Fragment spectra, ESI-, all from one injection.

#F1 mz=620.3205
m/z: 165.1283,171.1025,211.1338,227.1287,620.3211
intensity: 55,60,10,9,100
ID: Best ion formula, uncertain: C29H51NO11P-.
Peak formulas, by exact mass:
- 165.1283: C11H17O-
- 171.1025: C9H15O3-
- 211.1338: C12H19O3-
- 227.1287: C12H19O4-
- 620.3211: precursor

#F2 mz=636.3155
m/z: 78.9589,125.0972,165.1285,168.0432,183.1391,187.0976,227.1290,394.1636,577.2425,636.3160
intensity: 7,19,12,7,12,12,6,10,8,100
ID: Best ion formula, uncertain: C29H51NO12P-.
Peak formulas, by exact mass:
- 78.9589: O3P-
- 125.0972: C8H13O-
- 165.1285: C11H17O-
- 168.0432: C4H11NO4P-
- 183.1391: C11H19O2-
- 187.0976: C9H15O4-
- 227.1290: C12H19O4-
- 394.1636: C16H29NO8P-
- 577.2425: C26H42O12P- (C3H9N lost)
- 636.3160: precursor

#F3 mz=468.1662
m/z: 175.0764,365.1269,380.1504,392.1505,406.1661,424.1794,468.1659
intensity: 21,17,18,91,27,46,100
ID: Ion C25H26NO8-, likely [M-H]- of C25H27NO8; structure open.
Peak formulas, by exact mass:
- 175.0764: C11H11O2-
- 365.1269: C21H19NO5-•
- 380.1504: C22H22NO5- (C3H4O3 lost)
- 392.1505: C23H22NO5- (C2H4O3 lost)
- 406.1661: C24H24NO5- (CH2O3 lost)
- 468.1659: precursor

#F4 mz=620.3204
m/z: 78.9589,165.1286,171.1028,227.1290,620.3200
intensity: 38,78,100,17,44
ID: Best ion formula, uncertain: C29H51NO11P-.
Peak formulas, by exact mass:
- 78.9589: O3P-
- 165.1286: C11H17O-
- 171.1028: C9H15O3-
- 227.1290: C12H19O4-
- 620.3200: precursor

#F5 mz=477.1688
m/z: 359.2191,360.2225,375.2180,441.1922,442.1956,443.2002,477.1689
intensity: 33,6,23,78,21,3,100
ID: The ion is C25H30ClO7-. This scan alone may not settle the call.
Peak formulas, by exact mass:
- 441.1922: C25H29O7- (HCl lost)
- 477.1689: precursor

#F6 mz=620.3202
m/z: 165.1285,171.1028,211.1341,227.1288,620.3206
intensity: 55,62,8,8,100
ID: Best ion formula, uncertain: C29H51NO11P-.
Peak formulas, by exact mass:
- 165.1285: C11H17O-
- 171.1028: C9H15O3-
- 211.1341: C12H19O3-
- 227.1288: C12H19O4-
- 620.3206: precursor

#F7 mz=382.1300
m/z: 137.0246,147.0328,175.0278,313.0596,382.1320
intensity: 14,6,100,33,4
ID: Ion C21H20NO6-, likely [M-H]- of C21H21NO6; structure open.
Peak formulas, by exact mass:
- 137.0246: C7H5O3-
- 175.0278: C9H5NO3-•
- 313.0596: C16H11NO6-•
- 382.1320: precursor

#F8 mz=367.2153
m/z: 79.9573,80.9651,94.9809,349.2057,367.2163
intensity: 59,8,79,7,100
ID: Best ion formula, uncertain: C17H35O6S-.
Peak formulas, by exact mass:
- 80.9651: HO3S-
- 94.9809: CH3O3S-
- 349.2057: C17H33O5S- (H2O lost)
- 367.2163: precursor
Structure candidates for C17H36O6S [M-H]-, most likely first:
- 3-(2-dodecoxyethoxy)-2-hydroxypropane-1-sulfonic acid, CCCCCCCCCCCCOCCOCC(O)CS(=O)(=O)O (0.18)
- CCCCCCCCCCCCC(O)COCC(O)CS(=O)(=O)O (in silico) (0.04)
- other (0.78)

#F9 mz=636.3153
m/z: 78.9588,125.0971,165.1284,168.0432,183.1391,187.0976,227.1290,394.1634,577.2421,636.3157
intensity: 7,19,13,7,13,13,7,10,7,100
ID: Best ion formula, uncertain: C29H51NO12P-.
Peak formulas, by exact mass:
- 78.9588: O3P-
- 125.0971: C8H13O-
- 165.1284: C11H17O-
- 168.0432: C4H11NO4P-
- 183.1391: C11H19O2-
- 187.0976: C9H15O4-
- 227.1290: C12H19O4-
- 394.1634: C16H29NO8P-
- 577.2421: C26H42O12P- (C3H9N lost)
- 636.3157: precursor

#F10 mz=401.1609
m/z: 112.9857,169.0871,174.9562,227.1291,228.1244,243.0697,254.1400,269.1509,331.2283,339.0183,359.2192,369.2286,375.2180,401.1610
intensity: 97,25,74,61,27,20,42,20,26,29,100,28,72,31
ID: The ion is C22H25O7-. This scan alone may not settle the call. Much of the strong signal is not assigned to this ion.

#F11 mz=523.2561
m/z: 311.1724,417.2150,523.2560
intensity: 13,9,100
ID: Best ion formula, uncertain: C28H35N4O6-. Likely class: Carboxylic acids and derivatives.
Peak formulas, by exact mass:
- 311.1724: C14H23N4O4-
- 417.2150: C21H29N4O5-
- 523.2560: precursor

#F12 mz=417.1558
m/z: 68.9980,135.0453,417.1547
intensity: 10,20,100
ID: Ion C22H25O8-, likely [M-H]- of C22H26O8; structure open. This scan alone may not settle the call.
Peak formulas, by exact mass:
- 68.9980: C3HO2-
- 135.0453: C8H7O2-
- 417.1547: precursor

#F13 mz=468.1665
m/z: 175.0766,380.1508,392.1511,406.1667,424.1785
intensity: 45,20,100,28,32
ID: Ion C25H26NO8-, likely [M-H]- of C25H27NO8; structure open.
Peak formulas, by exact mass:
- 175.0766: C11H11O2-
- 380.1508: C22H22NO5- (C3H4O3 lost)
- 392.1511: C23H22NO5- (C2H4O3 lost)
- 406.1667: C24H24NO5- (CH2O3 lost)

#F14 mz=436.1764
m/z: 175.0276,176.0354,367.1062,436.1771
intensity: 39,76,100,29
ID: Ion C25H26NO6-, likely [M-H]- of C25H27NO6; structure open.
Peak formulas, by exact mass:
- 175.0276: C9H5NO3-•
- 176.0354: C9H6NO3-
- 367.1062: C20H17NO6-•
- 436.1771: precursor

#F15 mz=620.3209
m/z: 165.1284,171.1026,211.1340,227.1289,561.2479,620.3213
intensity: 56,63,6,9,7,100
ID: Best ion formula, uncertain: C29H51NO11P-.
Peak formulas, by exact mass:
- 165.1284: C11H17O-
- 171.1026: C9H15O3-
- 211.1340: C12H19O3-
- 227.1289: C12H19O4-
- 561.2479: C26H42O11P- (C3H9N lost)
- 620.3213: precursor
